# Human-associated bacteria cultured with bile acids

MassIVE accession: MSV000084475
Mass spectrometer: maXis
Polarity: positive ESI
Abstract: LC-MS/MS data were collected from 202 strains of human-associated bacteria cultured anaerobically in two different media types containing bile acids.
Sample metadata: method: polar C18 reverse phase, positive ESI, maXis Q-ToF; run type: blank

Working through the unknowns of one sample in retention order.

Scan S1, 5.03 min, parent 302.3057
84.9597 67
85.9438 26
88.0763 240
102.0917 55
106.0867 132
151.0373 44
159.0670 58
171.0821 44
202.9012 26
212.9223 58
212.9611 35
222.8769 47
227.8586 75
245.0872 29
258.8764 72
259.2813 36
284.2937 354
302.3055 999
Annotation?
The ion is C18H40NO2+. (p = 1.00).
Ranked candidates: 0.30 stearic acid, CCCCCCCCCCCCCCCCCC(=O)O as [M+NH4]+; 0.05 2,2'-(Tetradecylimino)diethanol, CCCCCCCCCCCCCCN(CCO)CCO as [M+H]+; 0.65 not listed
Peaks: 88.0763 C4H10NO+; 102.0917 C5H12NO+; 106.0867 C4H12NO2+ (loss of C14H28); 284.2937 C18H38NO+ (loss of H2O); 302.3055 C18H40NO2+ (precursor)

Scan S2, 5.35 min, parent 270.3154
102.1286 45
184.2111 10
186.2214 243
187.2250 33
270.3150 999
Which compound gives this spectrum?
The ion is C18H40N+. Likely class: Organonitrogen compounds. This scan alone may not settle the call. (p = 0.97).
Peaks: 102.1286 C6H16N+ (loss of C12H24); 186.2214 C12H28N+ (loss of C6H12); 270.3150 C18H40N+ (precursor)

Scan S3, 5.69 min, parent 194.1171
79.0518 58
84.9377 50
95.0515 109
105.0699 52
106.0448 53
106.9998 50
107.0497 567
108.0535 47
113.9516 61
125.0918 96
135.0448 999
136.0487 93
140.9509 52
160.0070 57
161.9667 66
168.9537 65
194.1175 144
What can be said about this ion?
The ion is C11H16NO2+. This scan alone may not settle the call. (p = 0.98).
Ranked candidates for C11H16NO2 [M]+: 0.24 (4-carboxyphenyl)methyl-trimethylazanium, C[N+](C)(C)Cc1ccc(C(=O)O)cc1; 0.76 not listed
Peaks: 105.0699 C8H9+ (loss of C3H7NO2); 107.0497 C7H7O+ (loss of C4H9NO); 135.0448 C8H7O2+ (loss of C3H9N); 194.1175 C11H16NO2+ (precursor)

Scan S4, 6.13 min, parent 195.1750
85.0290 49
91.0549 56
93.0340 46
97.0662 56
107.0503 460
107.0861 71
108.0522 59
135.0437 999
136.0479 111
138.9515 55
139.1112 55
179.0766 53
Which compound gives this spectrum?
Likely formula C13H22O ([M+H]+, ion C13H23O+). Some main peaks are unassigned, so the spectrum may be mixed.

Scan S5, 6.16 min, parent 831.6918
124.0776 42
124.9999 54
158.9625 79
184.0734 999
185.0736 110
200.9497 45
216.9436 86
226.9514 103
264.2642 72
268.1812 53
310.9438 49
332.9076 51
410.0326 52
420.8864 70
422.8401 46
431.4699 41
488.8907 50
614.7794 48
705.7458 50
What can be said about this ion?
Tentative composition C47H96N2O7P+. (p = 0.57).
Peaks: 124.9999 C2H6O4P+; 184.0734 C5H15NO4P+

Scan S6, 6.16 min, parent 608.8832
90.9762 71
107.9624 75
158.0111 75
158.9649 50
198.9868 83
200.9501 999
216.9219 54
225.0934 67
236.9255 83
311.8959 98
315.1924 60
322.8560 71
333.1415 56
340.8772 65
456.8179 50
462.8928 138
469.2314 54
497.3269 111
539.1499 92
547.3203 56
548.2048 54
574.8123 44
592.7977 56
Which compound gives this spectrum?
Reads as inorganic or metal-containing ion. (p = 0.65)

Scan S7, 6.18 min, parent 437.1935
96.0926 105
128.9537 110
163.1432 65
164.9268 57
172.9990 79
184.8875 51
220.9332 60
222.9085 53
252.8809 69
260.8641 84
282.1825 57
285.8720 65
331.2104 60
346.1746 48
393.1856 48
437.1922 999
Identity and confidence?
Tentative composition C24H30NaO6+. This scan alone may not settle the call.

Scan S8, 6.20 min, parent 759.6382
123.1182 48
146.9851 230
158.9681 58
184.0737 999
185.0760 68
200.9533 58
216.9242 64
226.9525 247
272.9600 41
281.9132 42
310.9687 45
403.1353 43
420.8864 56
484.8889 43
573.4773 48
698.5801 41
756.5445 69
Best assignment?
Likely formula C43H87N2O6P ([M+H]+, ion C43H88N2O6P+). Likely class: Sphingolipids. (p = 0.92).
Peaks: 146.9851 C4H4O4P+; 184.0737 C5H15NO4P+; 573.4773 C32H66N2O4P+ (loss of C11H22O2)

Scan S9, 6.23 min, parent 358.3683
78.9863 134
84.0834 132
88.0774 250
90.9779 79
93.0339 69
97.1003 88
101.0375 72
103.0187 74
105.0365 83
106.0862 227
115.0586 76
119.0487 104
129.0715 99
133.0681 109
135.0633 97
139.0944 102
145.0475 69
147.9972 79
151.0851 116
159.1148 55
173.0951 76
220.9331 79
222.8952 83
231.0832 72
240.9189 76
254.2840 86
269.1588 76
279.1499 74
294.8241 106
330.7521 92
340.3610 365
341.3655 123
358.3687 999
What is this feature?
Tentative composition C22H48NO2+.

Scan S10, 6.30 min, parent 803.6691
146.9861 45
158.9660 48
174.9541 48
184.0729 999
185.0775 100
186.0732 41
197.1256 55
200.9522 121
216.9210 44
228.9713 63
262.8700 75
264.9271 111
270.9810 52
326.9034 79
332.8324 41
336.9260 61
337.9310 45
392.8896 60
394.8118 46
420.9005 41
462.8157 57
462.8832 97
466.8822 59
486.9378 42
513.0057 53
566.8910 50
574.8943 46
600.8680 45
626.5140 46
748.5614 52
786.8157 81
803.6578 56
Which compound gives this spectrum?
Tentative composition C45H92N2O7P+. This scan alone may not settle the call. (p = 0.72).
Peaks: 184.0729 C5H15NO4P+; 626.5140 C33H73NO7P+ (loss of C12H19N); 803.6578 C45H92N2O7P+ (precursor)

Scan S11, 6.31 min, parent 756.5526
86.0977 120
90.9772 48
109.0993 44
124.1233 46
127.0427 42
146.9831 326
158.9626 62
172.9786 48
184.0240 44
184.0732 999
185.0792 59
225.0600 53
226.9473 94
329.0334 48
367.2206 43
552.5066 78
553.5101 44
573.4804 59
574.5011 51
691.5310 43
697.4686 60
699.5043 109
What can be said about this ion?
Likely the lipid PC 34:3 (C42H78NO8P, [M+H]+). (p = 0.82).
Peaks: 184.0240 C7H6NO5+; 184.0732 C5H15NO4P+

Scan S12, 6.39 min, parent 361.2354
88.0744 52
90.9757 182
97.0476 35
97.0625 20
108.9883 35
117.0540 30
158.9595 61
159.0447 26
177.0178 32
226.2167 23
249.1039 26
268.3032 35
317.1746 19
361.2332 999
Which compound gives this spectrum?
Tentative composition C20H34NaO4+. This scan alone may not settle the call.

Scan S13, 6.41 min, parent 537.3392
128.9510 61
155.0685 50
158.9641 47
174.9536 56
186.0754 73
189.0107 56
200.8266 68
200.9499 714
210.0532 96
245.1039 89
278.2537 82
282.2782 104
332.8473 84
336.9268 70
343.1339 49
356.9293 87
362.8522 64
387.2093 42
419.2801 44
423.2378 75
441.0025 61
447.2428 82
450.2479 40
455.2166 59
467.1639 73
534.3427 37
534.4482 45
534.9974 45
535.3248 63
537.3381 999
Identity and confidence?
Tentative composition C28H50NaO8+. This scan alone may not settle the call.

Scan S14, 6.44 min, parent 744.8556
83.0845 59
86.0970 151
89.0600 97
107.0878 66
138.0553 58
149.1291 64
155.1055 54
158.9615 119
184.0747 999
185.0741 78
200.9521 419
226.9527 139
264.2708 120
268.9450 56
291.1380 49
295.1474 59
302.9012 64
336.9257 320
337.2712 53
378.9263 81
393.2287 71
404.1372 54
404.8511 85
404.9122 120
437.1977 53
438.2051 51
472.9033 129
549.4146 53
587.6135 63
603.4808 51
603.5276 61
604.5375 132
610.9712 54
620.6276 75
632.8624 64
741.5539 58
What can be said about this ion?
Fragments with one fitting formula: 138.0553 C7H8NO2+, 89.0600 C4H9O2+, 86.0970 C5H12N+.

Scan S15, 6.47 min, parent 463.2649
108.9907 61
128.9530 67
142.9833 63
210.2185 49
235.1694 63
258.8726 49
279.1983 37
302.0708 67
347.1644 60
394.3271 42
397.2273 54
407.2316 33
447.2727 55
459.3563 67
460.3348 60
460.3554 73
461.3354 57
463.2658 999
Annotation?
Tentative composition C24H40NaO7+. This scan alone may not settle the call.

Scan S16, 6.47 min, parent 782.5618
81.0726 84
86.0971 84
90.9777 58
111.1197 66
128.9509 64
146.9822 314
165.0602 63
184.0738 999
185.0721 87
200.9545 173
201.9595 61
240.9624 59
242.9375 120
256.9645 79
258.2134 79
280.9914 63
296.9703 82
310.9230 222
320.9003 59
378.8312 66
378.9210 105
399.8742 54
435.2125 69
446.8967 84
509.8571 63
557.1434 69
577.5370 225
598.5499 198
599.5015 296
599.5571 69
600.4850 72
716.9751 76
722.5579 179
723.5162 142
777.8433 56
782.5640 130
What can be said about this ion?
Fragments with one fitting formula: 86.0971 C5H12N+. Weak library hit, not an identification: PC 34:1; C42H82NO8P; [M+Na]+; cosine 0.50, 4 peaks.
